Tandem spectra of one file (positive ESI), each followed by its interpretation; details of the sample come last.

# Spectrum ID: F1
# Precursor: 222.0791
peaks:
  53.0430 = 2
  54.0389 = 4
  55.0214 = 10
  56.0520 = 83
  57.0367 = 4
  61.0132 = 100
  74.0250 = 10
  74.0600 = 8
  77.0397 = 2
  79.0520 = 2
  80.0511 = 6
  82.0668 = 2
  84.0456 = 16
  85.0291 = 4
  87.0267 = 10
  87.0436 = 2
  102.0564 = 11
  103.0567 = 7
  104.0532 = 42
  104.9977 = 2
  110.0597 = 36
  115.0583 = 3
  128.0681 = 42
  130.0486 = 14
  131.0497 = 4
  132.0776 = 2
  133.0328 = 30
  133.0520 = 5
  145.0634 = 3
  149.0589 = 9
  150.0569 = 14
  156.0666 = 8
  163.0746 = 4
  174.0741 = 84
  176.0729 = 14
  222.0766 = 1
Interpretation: Ion formula probably C8H16NO4S+. The call may need more than this one scan. Much of the strong signal is not assigned to this ion. tR 239 s.

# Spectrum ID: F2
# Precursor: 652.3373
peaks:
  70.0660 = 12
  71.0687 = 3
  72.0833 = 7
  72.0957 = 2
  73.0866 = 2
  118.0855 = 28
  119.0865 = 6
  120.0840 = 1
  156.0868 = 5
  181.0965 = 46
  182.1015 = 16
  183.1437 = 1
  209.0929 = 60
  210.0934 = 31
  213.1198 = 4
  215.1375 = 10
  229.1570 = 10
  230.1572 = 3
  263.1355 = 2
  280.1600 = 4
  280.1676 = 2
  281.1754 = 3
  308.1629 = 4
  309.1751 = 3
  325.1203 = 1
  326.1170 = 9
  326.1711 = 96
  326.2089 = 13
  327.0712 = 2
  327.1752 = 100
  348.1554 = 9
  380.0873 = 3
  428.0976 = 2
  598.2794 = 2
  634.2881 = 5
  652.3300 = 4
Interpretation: Low-mass fragments fit 118.0855 C5H12NO2+, 70.0660 C4H8N+. Formula: undetermined. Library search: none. tR 239 s.

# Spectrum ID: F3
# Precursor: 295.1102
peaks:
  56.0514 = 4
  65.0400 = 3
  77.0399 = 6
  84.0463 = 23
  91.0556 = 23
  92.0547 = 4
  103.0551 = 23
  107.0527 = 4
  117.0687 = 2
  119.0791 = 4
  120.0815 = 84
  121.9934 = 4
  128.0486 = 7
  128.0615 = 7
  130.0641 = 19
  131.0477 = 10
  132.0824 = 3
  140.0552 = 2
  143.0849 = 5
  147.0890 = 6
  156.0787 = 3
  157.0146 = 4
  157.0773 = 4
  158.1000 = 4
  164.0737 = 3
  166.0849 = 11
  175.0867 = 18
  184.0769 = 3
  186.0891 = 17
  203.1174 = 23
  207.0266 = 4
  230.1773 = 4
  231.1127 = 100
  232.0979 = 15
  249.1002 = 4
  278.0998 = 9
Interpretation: Likely formula C14H18N2O3S ([M+H]+, ion C14H19N2O3S+). Confidence 0.90. tR 240 s.
Peak formulas, by exact mass: 103.0551 = C8H7+; 120.0815 = C8H10N+; 128.0486 = C9H6N+; 130.0641 = C9H8N+; 143.0849 = C11H11+; 175.0867 = C10H11N2O+; 203.1174 = C12H15N2O+ loss of C2H4O2S; 231.1127 = C13H15N2O2+ loss of CH4OS; 232.0979 = C13H14NO3+ loss of CH5NS

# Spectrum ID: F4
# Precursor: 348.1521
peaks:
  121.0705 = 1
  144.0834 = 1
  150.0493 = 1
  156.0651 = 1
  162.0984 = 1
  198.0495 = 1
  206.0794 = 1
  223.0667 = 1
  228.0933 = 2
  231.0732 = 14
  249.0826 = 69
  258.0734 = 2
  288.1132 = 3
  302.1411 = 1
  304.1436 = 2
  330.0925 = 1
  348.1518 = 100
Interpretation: Ion formula C15H23N3NaO5+; adduct and structure open. This ion alone may not settle the call. tR 240 s.

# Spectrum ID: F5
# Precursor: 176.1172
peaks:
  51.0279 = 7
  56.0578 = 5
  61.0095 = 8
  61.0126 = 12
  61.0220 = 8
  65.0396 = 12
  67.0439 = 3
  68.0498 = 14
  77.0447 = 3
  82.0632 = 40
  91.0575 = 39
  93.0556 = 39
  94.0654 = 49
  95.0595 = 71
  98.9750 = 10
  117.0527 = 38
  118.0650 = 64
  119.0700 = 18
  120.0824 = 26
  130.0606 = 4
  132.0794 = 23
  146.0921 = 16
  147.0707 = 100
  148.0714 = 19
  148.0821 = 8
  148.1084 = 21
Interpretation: Ion formula probably C10H14N3+. A better scan would help confirm this. Much of the strong signal is not assigned to this ion. tR 241 s.

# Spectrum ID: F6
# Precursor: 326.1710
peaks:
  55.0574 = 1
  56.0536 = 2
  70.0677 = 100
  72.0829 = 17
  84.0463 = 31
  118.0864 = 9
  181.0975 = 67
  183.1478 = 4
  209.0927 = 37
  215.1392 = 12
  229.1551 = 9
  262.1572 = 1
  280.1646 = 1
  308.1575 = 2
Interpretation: Ion formula probably C15H24N3O5+. A better scan would help confirm this. Much of the strong signal is not assigned to this ion. tR 241 s.

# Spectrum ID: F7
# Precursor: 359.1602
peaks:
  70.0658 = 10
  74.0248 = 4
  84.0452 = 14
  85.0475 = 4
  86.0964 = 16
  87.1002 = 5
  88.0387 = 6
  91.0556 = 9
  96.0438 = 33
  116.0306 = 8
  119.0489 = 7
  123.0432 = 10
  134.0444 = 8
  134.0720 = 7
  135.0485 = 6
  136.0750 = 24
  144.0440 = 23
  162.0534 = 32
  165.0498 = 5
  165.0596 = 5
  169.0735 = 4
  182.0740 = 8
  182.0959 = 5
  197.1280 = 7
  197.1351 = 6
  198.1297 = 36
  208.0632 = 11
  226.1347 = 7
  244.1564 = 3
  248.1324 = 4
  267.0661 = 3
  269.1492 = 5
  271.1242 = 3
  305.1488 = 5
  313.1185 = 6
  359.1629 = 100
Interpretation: Precursor loses C2H6O to 313.1185. Low-mass fragments fit 88.0387 C3H6NO2+, 86.0964 C5H12N+, 84.0452 C4H6NO+, 74.0248 C2H4NO2+, 70.0658 C4H8N+. Commonly read as 86.0964 (leucine or isoleucine immonium), 84.0452 (glutamate or glutamine fragment), 70.0658 (proline immonium), though other structures fit. Formula: undetermined. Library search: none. tR 241 s.

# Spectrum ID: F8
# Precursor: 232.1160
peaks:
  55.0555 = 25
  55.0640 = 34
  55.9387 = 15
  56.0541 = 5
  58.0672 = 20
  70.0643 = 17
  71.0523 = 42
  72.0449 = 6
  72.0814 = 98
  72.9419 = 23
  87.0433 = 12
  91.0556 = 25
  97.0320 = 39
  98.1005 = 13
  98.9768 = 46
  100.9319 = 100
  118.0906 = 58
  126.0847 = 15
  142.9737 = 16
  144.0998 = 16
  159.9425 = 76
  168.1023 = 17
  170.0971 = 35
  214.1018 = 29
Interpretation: Precursor loses C6H10O5 to 70.0643. Low-mass fragments fit 170.0971 C12H12N+, 87.0433 C4H7O2+, 72.0814 C4H10N+, 70.0643 C4H8N+. Commonly read as 70.0643 (proline immonium), though other structures fit. Formula: undetermined. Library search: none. tR 242 s.

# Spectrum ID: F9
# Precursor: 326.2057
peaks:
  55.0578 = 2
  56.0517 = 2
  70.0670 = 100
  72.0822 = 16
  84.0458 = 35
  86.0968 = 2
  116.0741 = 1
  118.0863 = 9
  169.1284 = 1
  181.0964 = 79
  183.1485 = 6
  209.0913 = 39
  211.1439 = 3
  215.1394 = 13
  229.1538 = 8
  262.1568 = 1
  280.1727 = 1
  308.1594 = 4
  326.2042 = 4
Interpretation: Likely formula C16H27N3O4 ([M+H]+, ion C16H28N3O4+). tR 242 s.

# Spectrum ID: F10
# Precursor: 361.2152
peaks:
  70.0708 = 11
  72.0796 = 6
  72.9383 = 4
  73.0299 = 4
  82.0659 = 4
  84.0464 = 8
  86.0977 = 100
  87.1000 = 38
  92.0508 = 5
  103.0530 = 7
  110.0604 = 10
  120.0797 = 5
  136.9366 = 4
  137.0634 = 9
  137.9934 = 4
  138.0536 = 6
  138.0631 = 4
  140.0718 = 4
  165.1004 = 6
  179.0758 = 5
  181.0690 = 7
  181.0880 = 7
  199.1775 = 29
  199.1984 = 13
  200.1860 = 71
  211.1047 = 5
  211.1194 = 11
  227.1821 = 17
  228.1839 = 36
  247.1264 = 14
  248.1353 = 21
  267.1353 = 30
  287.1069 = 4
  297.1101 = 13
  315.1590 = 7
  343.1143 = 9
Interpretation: Ion formula probably C16H30N3O6+. The selected precursor is its M+1 isotope peak. tR 242 s.

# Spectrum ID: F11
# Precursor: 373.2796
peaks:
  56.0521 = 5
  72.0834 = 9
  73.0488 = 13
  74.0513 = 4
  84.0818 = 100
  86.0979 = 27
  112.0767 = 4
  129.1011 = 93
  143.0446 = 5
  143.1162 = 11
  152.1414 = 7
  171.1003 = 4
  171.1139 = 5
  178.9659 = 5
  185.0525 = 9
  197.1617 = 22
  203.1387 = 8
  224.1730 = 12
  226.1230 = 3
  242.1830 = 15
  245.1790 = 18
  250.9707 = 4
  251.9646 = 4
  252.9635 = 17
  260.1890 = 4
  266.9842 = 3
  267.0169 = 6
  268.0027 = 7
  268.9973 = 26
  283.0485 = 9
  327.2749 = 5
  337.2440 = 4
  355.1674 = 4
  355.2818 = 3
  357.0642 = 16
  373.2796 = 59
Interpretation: [M+H]+ of C18H36N4O4; a weak lead is Leu-Lys-Leu, CC(C)CC(N)C(=O)NC(CCCCN)C(=O)NC(CC(C)C)C(=O)O or something close to it. Likely class: Polypeptides. A better scan would help confirm this. Confidence 0.51. tR 242 s.
Peak formulas, by exact mass: 84.0818 = C5H10N+; 112.0767 = C6H10NO+; 129.1011 = C6H13N2O+; 143.0446 = C5H7N2O3+; 171.1139 = C8H15N2O2+; 203.1387 = C9H19N2O3+; 245.1790 = C16H23NO+•; 327.2749 = C17H35N4O2+ loss of CH2O2; 373.2796 = C18H37N4O4+ (precursor)

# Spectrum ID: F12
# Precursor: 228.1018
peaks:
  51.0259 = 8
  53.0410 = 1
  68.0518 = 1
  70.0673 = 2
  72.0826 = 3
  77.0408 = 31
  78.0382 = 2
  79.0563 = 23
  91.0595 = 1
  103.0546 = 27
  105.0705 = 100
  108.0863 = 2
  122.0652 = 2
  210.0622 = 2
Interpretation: Low-mass fragments fit 105.0705 C8H9+, 103.0546 C8H7+. Formula: undetermined. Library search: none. tR 243 s.

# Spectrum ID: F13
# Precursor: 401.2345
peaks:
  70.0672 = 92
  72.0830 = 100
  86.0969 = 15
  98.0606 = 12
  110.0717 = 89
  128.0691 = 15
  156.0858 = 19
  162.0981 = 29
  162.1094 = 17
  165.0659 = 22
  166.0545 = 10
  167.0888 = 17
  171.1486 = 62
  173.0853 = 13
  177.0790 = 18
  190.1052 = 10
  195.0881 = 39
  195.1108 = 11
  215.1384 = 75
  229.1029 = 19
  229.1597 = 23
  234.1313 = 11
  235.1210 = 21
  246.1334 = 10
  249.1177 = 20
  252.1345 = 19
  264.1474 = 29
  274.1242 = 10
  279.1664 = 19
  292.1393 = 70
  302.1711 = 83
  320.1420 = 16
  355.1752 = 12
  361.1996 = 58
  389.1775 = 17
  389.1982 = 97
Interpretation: Low-mass fragments fit 98.0606 C5H8NO+, 86.0969 C5H12N+. Commonly read as 86.0969 (leucine or isoleucine immonium), though other structures fit. Formula: undetermined. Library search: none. tR 243 s.

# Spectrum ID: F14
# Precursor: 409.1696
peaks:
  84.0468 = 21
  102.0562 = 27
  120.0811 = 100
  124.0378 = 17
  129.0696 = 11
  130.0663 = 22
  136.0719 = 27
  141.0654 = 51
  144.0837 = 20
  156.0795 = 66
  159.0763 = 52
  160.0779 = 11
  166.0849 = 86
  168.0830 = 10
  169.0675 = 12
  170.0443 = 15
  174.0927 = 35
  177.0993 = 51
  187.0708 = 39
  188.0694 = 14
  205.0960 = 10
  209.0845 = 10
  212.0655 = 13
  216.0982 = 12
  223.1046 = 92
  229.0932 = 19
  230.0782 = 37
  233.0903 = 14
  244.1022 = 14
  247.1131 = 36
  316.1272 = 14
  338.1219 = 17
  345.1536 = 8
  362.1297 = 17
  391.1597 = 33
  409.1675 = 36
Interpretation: Ion formula probably C18H25N4O7+. Confidence 0.57. tR 243 s.
Peak formulas, by exact mass: 102.0562 = C4H8NO2+; 120.0811 = C8H10N+; 129.0696 = C10H9+; 130.0663 = C9H8N+; 136.0719 = C3H10N3O3+; 141.0654 = C6H9N2O2+; 159.0763 = C6H11N2O3+; 170.0443 = C7H8NO4+; 174.0927 = C11H12NO+; 187.0708 = C7H11N2O4+; 205.0960 = C11H13N2O2+; 212.0655 = C8H10N3O4+; 216.0982 = C8H14N3O4+; 223.1046 = C6H15N4O5+; 229.0932 = C8H13N4O4+; 230.0782 = C8H12N3O5+; 391.1597 = C18H23N4O6+ loss of H2O; 409.1675 = C18H25N4O7+ (precursor)

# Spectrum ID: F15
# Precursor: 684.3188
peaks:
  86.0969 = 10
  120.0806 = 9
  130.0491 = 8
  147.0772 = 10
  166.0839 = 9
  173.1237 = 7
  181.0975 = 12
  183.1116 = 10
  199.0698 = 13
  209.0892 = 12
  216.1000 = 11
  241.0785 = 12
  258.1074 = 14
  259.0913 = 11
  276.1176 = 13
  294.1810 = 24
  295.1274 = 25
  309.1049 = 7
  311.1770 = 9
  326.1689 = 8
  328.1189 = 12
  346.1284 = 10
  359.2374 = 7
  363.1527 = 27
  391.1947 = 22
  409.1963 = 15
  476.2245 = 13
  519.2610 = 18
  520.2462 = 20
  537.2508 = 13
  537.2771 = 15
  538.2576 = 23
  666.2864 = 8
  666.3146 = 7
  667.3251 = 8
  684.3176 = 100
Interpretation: Low-mass fragments fit 120.0806 C8H10N+, 86.0969 C5H12N+. Commonly read as 120.0806 (phenylalanine immonium), 86.0969 (leucine or isoleucine immonium), though other structures fit. Tentative formulas, best first: C28H50N3O16+ (100% of fragment height). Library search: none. tR 243 s.

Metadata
Source given for the study: vinegar
MS platform: Agilent 5977B,  TripleTOF5600
Material: commercial vinegar
Title: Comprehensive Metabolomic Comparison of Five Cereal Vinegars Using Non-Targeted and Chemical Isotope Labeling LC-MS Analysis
